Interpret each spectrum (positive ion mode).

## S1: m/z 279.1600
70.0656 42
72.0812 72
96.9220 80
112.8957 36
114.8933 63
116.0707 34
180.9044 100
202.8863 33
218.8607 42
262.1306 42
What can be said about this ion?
Small ions: 116.0707 C5H10NO2+, 72.0812 C4H10N+, 70.0656 C4H8N+. Possible markers: 70.0656 (proline immonium). No formula scored well. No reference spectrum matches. Elutes at 17 s.

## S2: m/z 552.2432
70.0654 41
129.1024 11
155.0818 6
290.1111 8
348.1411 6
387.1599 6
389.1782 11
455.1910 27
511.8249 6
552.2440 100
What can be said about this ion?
Tentative composition C26H35N5NaO7+. Elutes at 125 s.

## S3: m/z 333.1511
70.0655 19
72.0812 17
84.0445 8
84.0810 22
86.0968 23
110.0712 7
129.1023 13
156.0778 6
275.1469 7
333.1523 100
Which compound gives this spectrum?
Small ions: 86.0968 C5H12N+, 84.0810 C5H10N+, 70.0655 C4H8N+. Possible markers: 86.0968 (leucine or isoleucine immonium), 84.0810 (lysine or pipecolate immonium), 70.0655 (proline immonium). No formula scored well. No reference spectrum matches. Elutes at 144 s.

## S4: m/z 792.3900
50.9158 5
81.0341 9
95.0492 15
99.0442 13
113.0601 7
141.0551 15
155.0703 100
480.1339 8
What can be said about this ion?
Small ions: 155.0703 C8H11O3+, 141.0551 C7H9O3+, 95.0492 C6H7O+. No formula scored well. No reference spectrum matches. Elutes at 266 s.

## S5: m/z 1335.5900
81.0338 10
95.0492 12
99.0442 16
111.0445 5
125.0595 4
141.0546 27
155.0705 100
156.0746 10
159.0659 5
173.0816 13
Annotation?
Small ions: 155.0705 C8H11O3+, 141.0546 C7H9O3+, 99.0442 C5H7O2+. No formula scored well. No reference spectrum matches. Elutes at 276 s.

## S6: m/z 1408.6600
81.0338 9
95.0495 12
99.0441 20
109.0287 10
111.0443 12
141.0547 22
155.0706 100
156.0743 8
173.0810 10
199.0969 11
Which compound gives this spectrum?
Small ions: 155.0706 C8H11O3+, 141.0547 C7H9O3+, 99.0441 C5H7O2+. No formula scored well. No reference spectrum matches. Elutes at 307 s.

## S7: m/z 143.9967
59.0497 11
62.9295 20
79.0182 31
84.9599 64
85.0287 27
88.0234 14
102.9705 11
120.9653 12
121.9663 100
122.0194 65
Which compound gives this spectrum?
Small ions: 79.0182 C5H3O+. No formula scored well. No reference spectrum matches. Elutes at 368 s.

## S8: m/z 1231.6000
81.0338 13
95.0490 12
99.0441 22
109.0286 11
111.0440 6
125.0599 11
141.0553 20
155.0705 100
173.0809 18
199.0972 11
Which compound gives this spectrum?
Small ions: 155.0705 C8H11O3+, 141.0553 C7H9O3+, 99.0441 C5H7O2+. No formula scored well. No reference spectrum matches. Elutes at 368 s.

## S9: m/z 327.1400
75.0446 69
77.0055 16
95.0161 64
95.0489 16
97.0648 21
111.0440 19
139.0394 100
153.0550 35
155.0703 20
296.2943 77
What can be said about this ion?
Small ions: 155.0703 C8H11O3+, 97.0648 C6H9O+, 75.0446 C3H7O2+. No formula scored well. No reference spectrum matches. Elutes at 387 s.

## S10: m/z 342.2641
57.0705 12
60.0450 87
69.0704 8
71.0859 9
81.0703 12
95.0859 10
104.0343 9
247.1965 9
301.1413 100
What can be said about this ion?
Fragments: 95.0859 C7H11+, 81.0703 C6H9+, 60.0450 C2H6NO+, 57.0705 C4H9+. Tentative composition C19H36NO4+. Elutes at 403 s.

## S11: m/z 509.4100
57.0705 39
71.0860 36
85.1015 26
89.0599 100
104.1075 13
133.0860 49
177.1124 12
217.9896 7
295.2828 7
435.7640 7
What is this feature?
Small ions: 133.0860 C6H13O3+, 89.0599 C4H9O2+, 57.0705 C4H9+. Possible markers: 133.0860 (polyethylene glycol unit), 89.0599 (polyethylene glycol unit). No formula scored well. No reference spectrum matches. Elutes at 426 s.

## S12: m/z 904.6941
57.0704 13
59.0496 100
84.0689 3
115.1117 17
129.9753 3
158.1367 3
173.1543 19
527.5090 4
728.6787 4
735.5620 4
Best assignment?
Assigned ions: 173.1543 C10H21O2+, 115.1117 C7H15O+, 59.0496 C3H7O+, 57.0704 C4H9+. Tentative composition C46H98NO15+. Elutes at 504 s.
Chance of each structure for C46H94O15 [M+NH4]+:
CCCCOCC(C)OCC(C)OCC(C)OCC(C)OCC(C)OCC(C)OCC(C)OCC(C)OCC(C)OCC(C)OCC(C)OCC(C)OCC(C)OCC(C)O: 30%
CCCCOC(C)COC(C)COC(C)COC(C)COC(C)COC(C)COC(C)COC(C)COC(C)COC(C)COC(C)COC(C)COC(C)COC(C)CO: 16%
not listed: 54%

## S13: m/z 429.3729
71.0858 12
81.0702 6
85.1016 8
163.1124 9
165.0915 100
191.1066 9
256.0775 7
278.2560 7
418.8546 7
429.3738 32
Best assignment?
Fragment formulas: 191.1066 C12H15O2+, 165.0915 C10H13O2+, 163.1124 C11H15O+, 85.1016 C6H13+, 81.0702 C6H9+, 71.0858 C5H11+. Tentative composition C29H49O2+. Elutes at 538 s.
Chance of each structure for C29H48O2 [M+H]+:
Cc1c(C)c2c(c(C)c1O)C=CC(C)(CCCC(C)CCCC(C)CCCC(C)C)O2: 30%
Cc1c(C)c2c(c(C)c1O)CCC(C)(CCCC(C)CCCC(C)CCC1CC1C)O2: 6%
not listed: 64%

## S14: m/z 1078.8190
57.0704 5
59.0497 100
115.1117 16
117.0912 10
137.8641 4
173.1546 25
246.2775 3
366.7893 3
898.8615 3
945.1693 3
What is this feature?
Small ions: 173.1546 C10H21O2+, 115.1117 C7H15O+, 59.0497 C3H7O+. No formula scored well. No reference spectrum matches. Elutes at 543 s.

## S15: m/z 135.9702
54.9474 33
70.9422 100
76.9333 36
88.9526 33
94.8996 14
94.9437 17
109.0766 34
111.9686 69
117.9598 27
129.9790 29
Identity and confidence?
Likely inorganic or metal-containing ion. Elutes at 721 s.

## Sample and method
Organism or sample type: Homo sapiens
Acquired on: Q Exactive
Study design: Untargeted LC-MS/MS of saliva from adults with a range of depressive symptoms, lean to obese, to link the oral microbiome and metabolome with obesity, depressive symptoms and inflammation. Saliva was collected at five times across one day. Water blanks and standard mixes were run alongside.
Time: waking
Material: saliva
Extract: 80% methanol
Study: SEED - Saliva Dataset
